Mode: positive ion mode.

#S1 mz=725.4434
++++, >60% at m/z 725.444 [C37H66NaO12+ precursor].
+, <5% at m/z 722.502, 101.060 [C5H9O2+].
Best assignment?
C37H66NaO12+; most likely C37H66O12 as [M+Na]+. No structure assigned. This ion alone may not settle the call. Eluted at 7.4 min.

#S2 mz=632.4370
++++, >60% at m/z 101.060 [C5H9O2+].
+++, 25-60% at m/z 632.435 [C33H62NO10+ precursor], 277.216 [C18H29O2+].
++, 5-25% at m/z 233.190 [C16H25O+], 165.090 [C10H13O2+], 147.082, 133.087, 121.065 [C8H9O+].
Which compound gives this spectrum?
[M+NH4]+ of C33H58O10; a weak lead is CCCCCCCCc1ccc(OCCOCCOCCOCCOCCOCCOCCOCCC(=O)OCC)cc1 or something close to it. Eluted at 7.4 min.
Candidates for C33H58O10 [M+NH4]+, with the chance of each: CCC(=O)OCCOCCOCCOCCOCCOCCOCCOCCOc1ccc(C(C)(C)CC(C)(C)C)cc1 (in silico) 8%; CCCCCCCCc1ccc(OCCOCCOCCOCCOCCOCCOCCOCCC(=O)OCC)cc1 3%; none of these 89%

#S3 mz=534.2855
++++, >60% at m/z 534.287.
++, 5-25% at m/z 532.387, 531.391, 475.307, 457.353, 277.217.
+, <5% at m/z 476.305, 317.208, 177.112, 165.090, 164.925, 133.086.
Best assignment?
Ion formula probably C27H45NNaO6S+. This scan alone may not settle the call. Eluted at 7.4 min.

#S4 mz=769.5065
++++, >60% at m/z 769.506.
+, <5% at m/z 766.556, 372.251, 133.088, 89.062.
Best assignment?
Ion formula probably C40H74NaO12+. This ion alone may not settle the call. Eluted at 7.7 min.

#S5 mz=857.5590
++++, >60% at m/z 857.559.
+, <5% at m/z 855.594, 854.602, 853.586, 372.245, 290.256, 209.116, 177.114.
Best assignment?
Ion formula probably C44H82NaO14+. This ion alone may not settle the call. Eluted at 7.7 min.

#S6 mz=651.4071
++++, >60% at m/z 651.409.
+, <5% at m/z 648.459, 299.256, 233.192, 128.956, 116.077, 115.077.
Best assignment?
Ion formula probably C34H60NaO10+. This ion alone may not settle the call. Eluted at 7.7 min.

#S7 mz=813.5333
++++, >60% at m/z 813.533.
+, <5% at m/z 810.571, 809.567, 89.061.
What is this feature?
Ion formula probably C42H78NaO13+. This ion alone may not settle the call. Eluted at 7.7 min.

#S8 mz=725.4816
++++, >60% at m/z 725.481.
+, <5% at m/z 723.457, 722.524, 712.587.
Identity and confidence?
The ion is C38H70NaO11+. This ion alone may not settle the call. Eluted at 7.8 min.

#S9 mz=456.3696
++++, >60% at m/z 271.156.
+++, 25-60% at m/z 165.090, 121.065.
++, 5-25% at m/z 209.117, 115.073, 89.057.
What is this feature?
The ion is C26H50NO5+. This scan alone may not settle the call. Eluted at 7.8 min.

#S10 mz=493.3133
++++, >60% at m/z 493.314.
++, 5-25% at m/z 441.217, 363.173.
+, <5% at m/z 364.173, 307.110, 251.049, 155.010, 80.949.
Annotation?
Ion formula probably C26H46NaO7+. This ion alone may not settle the call. Eluted at 7.9 min.

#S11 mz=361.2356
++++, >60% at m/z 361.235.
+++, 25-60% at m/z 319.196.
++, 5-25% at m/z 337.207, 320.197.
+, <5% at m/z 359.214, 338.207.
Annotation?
Ion formula probably C20H34NaO4+. This scan alone may not settle the call. Eluted at 7.9 min.

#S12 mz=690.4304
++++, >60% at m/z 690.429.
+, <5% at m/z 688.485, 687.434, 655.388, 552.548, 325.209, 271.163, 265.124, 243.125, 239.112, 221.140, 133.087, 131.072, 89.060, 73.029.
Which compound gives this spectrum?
Low-mass fragments fit 89.060 C4H9O2+, 73.029 C3H5O2+. Commonly read as 89.060 (polyethylene glycol unit), though other structures fit. No formula scored well. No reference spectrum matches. Eluted at 8.0 min.

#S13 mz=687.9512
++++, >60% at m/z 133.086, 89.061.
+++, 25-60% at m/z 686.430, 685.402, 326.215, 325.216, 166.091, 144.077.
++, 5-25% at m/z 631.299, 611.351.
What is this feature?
Low-mass fragments fit 144.077 C5H10N3O2+, 133.086 C6H13O3+. Commonly read as 133.086 (polyethylene glycol unit), though other structures fit. No formula scored well. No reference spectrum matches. Eluted at 8.0 min.

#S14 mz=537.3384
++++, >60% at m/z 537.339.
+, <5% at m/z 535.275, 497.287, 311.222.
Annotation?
Likely siloxane background ion. This scan alone may not settle the call. Eluted at 8.2 min.

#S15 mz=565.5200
++++, >60% at m/z 265.252, 247.242 [C18H31+].
+++, 25-60% at m/z 309.280 [C20H37O2+], 177.164 [C13H21+], 163.148 [C12H19+], 149.132 [C11H17+], 135.117 [C10H15+], 121.102 [C9H13+], 95.086 [C7H11+].
++, 5-25% at m/z 530.495, 529.497 [C36H65O2+ (loss of 2 H2O)], 266.260, 248.245, 209.190 [C14H25O+], 195.176 [C13H23O+], 191.178, 185.153, 181.158 [C12H21O+], 167.145, 165.165 [C12H21+], 153.128 [C10H17O+], 150.137, 139.111 [C9H15O+], 137.133 [C10H17+], 136.122, 129.090, 125.097 [C8H13O+], 123.117 [C9H15+], 111.118 [C8H15+], 109.102 [C8H13+], 107.086 [C8H11+], 97.101 [C7H13+], 85.102 [C6H13+], 83.085 [C6H11+], 81.068, 69.071 [C5H9+].
Identity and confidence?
The ion is C36H69O4+. Likely class: Fatty Acyls. Eluted at 8.4 min.

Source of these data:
Organism: Homo sapiens
Mass spectrometer: maXis
Preparation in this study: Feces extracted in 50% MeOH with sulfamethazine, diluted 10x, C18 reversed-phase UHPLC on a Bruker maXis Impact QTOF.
Sample: extract: 50% methanol; treatment: with buffer; material: feces; method: C18 RP-UHPLC, Bruker maXis Impact; clinical group: HIV infection with opioid and methamphetamine addiction
Title: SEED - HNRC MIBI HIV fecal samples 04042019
